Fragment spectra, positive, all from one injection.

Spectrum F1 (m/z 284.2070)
- > 25 %: 89.0598 [C4H9O2+]; 133.0860 [C6H13O3+]; 164.9207; 239.1492 [C10H23O6+ (C2H7N lost)]
- 5–25 %: 177.1126
- ≤ 5 %: 80.9482; 90.0631; 127.0391; 151.0968 [C6H15O4+]; 195.1235
Interpretation: Ion C12H30NO6+, likely [M+NH4]+ of C12H26O6; structure open. Likely class: Organooxygen compounds. Elutes at 44 s.
Candidates for C12H26O6 [M+NH4]+, with the chance of each: 16% 3,6,9,12,15-Pentaoxaheptadecan-1-ol, CCOCCOCCOCCOCCOCCO | 84% not listed

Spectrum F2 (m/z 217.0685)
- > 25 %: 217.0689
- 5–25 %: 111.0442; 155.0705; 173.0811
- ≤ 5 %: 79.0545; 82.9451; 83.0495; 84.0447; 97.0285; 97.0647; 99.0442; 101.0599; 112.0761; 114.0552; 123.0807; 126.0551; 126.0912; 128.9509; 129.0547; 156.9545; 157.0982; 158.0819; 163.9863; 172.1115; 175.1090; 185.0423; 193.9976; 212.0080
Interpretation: Ion formula probably C7H14NaO6+. Elutes at 48 s.

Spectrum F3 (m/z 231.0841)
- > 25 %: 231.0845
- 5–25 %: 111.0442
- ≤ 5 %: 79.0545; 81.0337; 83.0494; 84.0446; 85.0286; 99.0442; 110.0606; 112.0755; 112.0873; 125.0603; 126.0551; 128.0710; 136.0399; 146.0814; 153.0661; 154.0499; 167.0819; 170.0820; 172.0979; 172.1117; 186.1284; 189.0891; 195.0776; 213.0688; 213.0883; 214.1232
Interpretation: Ion formula probably C8H16NaO6+. This scan alone may not settle the call. Elutes at 48 s.

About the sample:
Source given for the study: Ocean Environmental Samples
Acquired on: Q Exactive
This injection: method: Q Exactive
Study: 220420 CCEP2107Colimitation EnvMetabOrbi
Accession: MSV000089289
